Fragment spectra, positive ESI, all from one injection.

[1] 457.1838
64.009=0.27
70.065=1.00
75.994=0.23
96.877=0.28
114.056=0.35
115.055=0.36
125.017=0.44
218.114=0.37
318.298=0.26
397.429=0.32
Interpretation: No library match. No confident formula. tR 406 s. CE 53.

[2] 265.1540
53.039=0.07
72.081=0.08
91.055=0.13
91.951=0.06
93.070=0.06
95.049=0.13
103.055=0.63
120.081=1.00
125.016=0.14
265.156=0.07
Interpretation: Tentatively Phenylalanylvaline, CC(C)C(NC(=O)C(N)Cc1ccccc1)C(=O)O or a related isomer (C14H20N2O3, [M+H]+). tR 456 s. CE 53.
Peak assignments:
53.039 = C4H5+
72.081 = C4H10N+
91.055 = C7H7+
93.070 = C7H9+
95.049 = C6H7O+
103.055 = C8H7+
120.081 = C8H10N+
265.156 = C14H21N2O3+ precursor
Chance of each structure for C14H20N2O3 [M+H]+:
Phenylalanylvaline, CC(C)C(NC(=O)C(N)Cc1ccccc1)C(=O)O: 0.63
other: 0.37

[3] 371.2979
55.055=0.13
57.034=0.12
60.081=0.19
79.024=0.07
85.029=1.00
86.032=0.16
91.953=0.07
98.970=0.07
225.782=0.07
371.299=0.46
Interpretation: Likely the lipid CAR 14:1 (C21H40NO4, [M]+). The selected precursor is its M+1 isotope peak. tR 360 s. CE 53.

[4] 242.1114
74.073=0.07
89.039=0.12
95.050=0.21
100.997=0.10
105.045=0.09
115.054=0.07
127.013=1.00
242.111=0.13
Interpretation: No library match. No confident formula. tR 286 s. CE 53.

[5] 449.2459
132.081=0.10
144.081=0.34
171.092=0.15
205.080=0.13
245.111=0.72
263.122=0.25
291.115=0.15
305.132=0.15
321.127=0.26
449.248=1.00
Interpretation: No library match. Ranked ion formulas (unconfirmed): C24H37N2O4S+ 0.78. Under C24H37N2O4S+: assigned ions: 321.127 C16H21N2O3S+, 305.132 C16H21N2O2S+, 263.122 C14H19N2OS+, 245.111 C14H17N2S+, 205.080 C11H13N2S+, 171.092 C11H11N2+, 144.081 C10H10N+, 132.081 C9H10N+. tR 270 s. CE 53.

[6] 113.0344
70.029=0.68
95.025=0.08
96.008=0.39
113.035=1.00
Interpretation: [M+H]+ of C4H4N2O2; best candidate, uncertain: Uracil, O=c1cc[nH]c(=O)[nH]1. Class: Diazines. tR 326 s. CE 53.
Peak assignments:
70.029 = C3H4NO+ (loss of HNCO)
95.025 = C4H3N2O+ (loss of H2O)
96.008 = C4H2NO2+ (loss of NH3)
113.035 = C4H5N2O2+ precursor
Chance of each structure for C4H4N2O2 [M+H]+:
Uracil, O=c1cc[nH]c(=O)[nH]1: 0.52
other: 0.48

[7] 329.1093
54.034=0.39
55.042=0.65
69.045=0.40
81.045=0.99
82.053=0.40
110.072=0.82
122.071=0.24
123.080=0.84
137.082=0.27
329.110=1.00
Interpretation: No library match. Ranked ion formulas (unconfirmed): C13H21N4O2S2+ 0.15. tR 267 s. CE 53.

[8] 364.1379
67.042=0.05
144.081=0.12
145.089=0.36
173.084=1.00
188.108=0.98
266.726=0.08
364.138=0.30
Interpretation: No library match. Ranked ion formulas (unconfirmed): C18H22NO7+ 0.84. Under C18H22NO7+: fragments: 188.108 C12H14NO+, 144.081 C10H10N+. Mass differences fit C6H8O6 to 188.108. tR 446 s. CE 53.

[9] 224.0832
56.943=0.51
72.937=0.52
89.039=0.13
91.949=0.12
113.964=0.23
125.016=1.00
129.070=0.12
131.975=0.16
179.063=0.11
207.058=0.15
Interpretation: Ion formula C12H15ClNO+; adduct and structure open. Some main peaks are unassigned, so the spectrum may be mixed. tR 350 s. CE 53.

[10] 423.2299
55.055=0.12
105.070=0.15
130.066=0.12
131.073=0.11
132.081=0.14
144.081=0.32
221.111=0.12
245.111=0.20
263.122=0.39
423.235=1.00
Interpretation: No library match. Ranked ion formulas (unconfirmed): C22H35N2O4S+ 0.52. Top candidate: [M+H]+ of C22H34N2O4S. Under C22H35N2O4S+: assigned ions: 263.122 C14H19N2OS+, 245.111 C14H17N2S+, 221.111 C12H17N2S+, 144.081 C10H10N+, 132.081 C9H10N+, 130.066 C9H8N+, 105.070 C8H9+, 55.055 C4H7+. tR 266 s. CE 53.

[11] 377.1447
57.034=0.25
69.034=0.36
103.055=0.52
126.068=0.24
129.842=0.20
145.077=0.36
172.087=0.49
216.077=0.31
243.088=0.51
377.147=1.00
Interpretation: Likely Riboflavin, Cc1cc2nc3c(=O)[nH]c(=O)nc-3n(CC(O)C(O)C(O)CO)c2cc1C (C17H20N4O6, [M+H]+). Class: Pteridines and derivatives. tR 332 s. CE 53.
Peak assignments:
57.034 = C3H5O+
69.034 = C4H5O+
103.055 = C8H7+
145.077 = C9H9N2+
172.087 = C10H10N3+
216.077 = C11H10N3O2+
243.088 = C12H11N4O2+
377.147 = C17H21N4O6+ precursor
Chance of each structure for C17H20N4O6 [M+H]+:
Riboflavin, Cc1cc2nc3c(=O)[nH]c(=O)nc-3n(CC(O)C(O)C(O)CO)c2cc1C: 0.83
other: 0.17

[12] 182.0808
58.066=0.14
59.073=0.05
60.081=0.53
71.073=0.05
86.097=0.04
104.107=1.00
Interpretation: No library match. No confident formula. The spectrum may be mixed. tR 400 s. CE 53.

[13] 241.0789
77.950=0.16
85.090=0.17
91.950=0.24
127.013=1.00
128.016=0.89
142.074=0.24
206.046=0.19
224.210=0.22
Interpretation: Ion formula C8H14N2NaO5+; adduct and structure open. This ion alone may not settle the call. tR 366 s. CE 53.

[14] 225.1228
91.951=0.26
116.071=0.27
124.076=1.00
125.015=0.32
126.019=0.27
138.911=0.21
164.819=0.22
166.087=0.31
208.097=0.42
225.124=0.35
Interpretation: Best ion formula, uncertain: C11H17N2O3+. tR 296 s. CE 53.
Peak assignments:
116.071 = C5H10NO2+
124.076 = C7H10NO+
126.019 = C5H4NO3+ (loss of C6H13N)
166.087 = C9H12NO2+ (loss of C2H5NO)
208.097 = C11H14NO3+ (loss of NH3)
225.124 = C11H17N2O3+ precursor

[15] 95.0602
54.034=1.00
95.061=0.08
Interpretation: Ion formula C5H7N2+; adduct and structure open. tR 442 s. CE 53.
Peak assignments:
54.034 = C3H4N+ (loss of C2H3N)
95.061 = C5H7N2+ precursor

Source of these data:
Species: Rattus norvegicus
Instrument: Thermo Q Exactive Orbitrap
Time: 3 weeks treatment
Material: serum
Treatment: fluoxetine
Dose: 15 mg/kg/day
Health: control (group housed)
This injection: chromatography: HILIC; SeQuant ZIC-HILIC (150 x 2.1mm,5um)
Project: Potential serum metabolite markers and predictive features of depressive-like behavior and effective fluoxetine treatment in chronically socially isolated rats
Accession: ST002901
